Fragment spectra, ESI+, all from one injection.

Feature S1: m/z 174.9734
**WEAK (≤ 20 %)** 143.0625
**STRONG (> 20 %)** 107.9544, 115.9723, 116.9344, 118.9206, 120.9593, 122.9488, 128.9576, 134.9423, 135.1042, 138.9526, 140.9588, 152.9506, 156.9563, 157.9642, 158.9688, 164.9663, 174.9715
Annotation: Reads as inorganic or metal-containing ion. Estimated probability 0.65. RT = 6.1 min

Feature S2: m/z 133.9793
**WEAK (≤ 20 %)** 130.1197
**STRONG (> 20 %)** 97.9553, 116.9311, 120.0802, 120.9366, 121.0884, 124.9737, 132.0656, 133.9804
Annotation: Reads as inorganic or metal-containing ion. A better scan would help confirm this. Estimated probability 0.78. RT = 6.2 min

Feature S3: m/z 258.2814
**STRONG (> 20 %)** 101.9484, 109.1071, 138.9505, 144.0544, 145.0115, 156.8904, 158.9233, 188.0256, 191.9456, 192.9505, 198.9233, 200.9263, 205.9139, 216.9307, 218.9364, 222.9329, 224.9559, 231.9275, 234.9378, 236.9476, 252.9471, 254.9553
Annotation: Best ion formula, uncertain: C16H36NO+. Some main peaks are unassigned, so the spectrum may be mixed. RT = 6.1 min

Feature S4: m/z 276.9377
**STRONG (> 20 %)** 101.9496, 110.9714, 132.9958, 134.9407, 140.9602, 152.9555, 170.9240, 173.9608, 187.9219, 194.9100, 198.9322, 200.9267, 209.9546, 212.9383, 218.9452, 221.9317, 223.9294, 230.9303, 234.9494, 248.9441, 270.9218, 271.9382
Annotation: Reads as inorganic or metal-containing ion. Estimated probability 0.65. RT = 5.7 min

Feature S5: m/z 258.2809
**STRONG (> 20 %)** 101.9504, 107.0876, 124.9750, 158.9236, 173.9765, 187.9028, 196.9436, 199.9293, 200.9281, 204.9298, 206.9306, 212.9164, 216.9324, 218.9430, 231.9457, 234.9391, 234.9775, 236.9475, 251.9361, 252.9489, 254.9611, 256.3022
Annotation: Best ion formula, uncertain: C16H36NO+. Some main peaks are unassigned, so the spectrum may be mixed. RT = 6.0 min

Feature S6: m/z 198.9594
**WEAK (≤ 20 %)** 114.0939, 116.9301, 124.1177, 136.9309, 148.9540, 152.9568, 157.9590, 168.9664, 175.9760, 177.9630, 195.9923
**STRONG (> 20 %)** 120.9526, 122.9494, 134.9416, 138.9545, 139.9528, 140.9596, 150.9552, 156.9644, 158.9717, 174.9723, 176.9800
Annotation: Reads as inorganic or metal-containing ion. Estimated probability 0.80. RT = 6.0 min

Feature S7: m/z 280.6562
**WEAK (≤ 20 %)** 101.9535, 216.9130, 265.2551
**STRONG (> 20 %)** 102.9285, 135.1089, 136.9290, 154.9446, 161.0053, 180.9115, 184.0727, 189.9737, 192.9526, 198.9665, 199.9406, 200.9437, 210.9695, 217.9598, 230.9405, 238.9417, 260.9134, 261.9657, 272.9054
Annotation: Reads as inorganic or metal-containing ion. Estimated probability 0.65. RT = 6.4 min

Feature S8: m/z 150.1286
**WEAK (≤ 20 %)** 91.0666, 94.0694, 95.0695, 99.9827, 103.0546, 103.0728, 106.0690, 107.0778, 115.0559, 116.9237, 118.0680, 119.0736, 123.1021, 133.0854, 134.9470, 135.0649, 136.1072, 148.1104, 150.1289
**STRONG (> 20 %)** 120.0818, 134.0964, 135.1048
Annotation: Ranked ion formulas (unconfirmed): C10H16N+ 0.61. If right, neutral C10H15N, [M+H]+. If C10H16N+: fragments: 134.0964 C9H12N+, 120.0818 C8H10N+. RT = 5.5 min

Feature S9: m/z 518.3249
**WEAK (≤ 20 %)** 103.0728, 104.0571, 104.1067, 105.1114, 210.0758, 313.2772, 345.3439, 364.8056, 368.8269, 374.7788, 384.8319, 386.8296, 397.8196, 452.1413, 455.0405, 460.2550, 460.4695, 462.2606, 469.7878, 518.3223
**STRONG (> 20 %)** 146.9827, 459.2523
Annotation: Probably LPC 16:0, C24H50NO7P, as [M+Na]+. Estimated probability 0.90. RT = 6.3 min.
Peaks:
104.1067 C5H14NO+
146.9827 C2H5NaO4P+
459.2523 C21H41NaO7P+
462.2606 C20H42NNaO7P+
518.3223 C24H50NNaO7P+ precursor

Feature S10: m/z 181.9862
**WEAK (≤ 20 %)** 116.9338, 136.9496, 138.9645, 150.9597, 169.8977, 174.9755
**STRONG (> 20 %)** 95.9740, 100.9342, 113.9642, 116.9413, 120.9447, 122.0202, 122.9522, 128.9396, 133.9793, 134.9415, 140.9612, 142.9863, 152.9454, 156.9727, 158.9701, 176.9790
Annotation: Reads as inorganic or metal-containing ion. Estimated probability 0.65. RT = 5.5 min

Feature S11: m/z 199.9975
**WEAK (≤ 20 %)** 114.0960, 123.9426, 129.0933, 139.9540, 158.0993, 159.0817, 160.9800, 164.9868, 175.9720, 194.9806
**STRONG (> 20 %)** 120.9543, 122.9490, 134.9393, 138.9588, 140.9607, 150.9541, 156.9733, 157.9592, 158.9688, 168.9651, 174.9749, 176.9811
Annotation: Reads as inorganic or metal-containing ion. A better scan would help confirm this. Estimated probability 0.78. RT = 6.4 min

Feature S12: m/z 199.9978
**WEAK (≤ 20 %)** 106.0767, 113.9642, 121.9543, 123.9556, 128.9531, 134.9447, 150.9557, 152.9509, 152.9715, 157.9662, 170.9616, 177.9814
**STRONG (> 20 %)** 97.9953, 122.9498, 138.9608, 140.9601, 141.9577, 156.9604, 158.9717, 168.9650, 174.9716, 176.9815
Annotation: Reads as inorganic or metal-containing ion. Estimated probability 0.65. RT = 6.1 min

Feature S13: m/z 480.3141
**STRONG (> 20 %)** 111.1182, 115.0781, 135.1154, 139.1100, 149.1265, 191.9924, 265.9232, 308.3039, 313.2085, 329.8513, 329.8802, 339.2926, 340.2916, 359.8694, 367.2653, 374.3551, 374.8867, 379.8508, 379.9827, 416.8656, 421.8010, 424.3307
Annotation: Best ion formula, uncertain: C23H47NO7P+. A better scan would help confirm this. Some main peaks are unassigned, so the spectrum may be mixed. RT = 6.2 min

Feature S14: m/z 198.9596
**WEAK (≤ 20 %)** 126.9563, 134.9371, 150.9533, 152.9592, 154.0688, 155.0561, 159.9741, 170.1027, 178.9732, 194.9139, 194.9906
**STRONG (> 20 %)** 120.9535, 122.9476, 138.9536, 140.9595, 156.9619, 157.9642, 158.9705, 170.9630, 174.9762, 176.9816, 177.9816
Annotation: Reads as inorganic or metal-containing ion. Estimated probability 0.80. RT = 6.0 min

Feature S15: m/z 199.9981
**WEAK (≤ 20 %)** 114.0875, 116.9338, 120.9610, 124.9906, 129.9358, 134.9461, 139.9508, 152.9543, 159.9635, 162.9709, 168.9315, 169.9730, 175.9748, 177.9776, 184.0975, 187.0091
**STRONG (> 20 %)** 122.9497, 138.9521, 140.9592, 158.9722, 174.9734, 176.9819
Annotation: Reads as inorganic or metal-containing ion. Estimated probability 0.65. RT = 6.1 min

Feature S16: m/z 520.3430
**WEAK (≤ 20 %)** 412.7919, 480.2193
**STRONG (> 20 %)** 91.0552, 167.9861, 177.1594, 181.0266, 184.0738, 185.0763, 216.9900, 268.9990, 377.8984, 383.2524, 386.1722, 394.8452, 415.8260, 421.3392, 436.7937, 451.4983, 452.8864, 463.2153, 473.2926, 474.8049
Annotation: Best ion formula, uncertain: C26H51NO7P+. Some main peaks are unassigned, so the spectrum may be mixed. RT = 6.0 min

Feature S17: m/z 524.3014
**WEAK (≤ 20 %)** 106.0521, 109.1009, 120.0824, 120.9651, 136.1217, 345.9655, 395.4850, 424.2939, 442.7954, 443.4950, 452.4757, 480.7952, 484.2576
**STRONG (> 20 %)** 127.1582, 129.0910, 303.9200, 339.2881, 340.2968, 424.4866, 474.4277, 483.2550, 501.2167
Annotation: Best ion formula, uncertain: C24H47NO9P+. Some main peaks are unassigned, so the spectrum may be mixed. RT = 6.2 min

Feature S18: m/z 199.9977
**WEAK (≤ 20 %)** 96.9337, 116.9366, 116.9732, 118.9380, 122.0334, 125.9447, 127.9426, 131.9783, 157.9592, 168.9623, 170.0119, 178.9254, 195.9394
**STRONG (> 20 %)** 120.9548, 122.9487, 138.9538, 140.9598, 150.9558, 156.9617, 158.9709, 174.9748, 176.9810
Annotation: Reads as inorganic or metal-containing ion. Estimated probability 0.80. RT = 5.8 min

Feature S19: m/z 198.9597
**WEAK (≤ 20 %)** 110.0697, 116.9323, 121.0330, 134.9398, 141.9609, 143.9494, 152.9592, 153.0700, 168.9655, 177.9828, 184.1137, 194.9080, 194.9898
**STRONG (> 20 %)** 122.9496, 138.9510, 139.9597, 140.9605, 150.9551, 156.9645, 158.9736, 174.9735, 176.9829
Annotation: Reads as inorganic or metal-containing ion. Estimated probability 0.80. RT = 6.0 min

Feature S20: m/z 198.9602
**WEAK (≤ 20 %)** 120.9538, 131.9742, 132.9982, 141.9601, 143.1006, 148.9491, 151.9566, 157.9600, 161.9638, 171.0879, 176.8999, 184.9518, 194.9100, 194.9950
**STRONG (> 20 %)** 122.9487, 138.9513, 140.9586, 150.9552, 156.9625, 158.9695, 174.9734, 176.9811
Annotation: Reads as inorganic or metal-containing ion. Estimated probability 0.80. RT = 5.7 min

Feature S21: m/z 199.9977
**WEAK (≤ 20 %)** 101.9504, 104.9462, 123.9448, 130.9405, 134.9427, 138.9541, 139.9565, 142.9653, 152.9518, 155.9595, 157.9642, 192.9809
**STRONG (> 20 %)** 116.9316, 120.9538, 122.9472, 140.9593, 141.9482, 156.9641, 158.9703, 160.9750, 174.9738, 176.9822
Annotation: Reads as inorganic or metal-containing ion. Estimated probability 0.80. RT = 6.3 min

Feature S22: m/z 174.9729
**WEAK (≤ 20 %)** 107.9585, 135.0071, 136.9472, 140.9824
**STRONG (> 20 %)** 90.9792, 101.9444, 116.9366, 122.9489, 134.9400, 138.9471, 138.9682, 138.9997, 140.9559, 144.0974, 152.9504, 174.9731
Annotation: Reads as inorganic or metal-containing ion. Estimated probability 0.65. RT = 6.2 min

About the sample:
Organism or sample type: Homo sapiens
Mass spectrometer: maXis
Preparation in this study: Mucus samples analysed by UPLC-MS/MS on a maXis QTOF instrument.
Run details: material: lung mucus (sputum)
Study: CF sinusitis samples
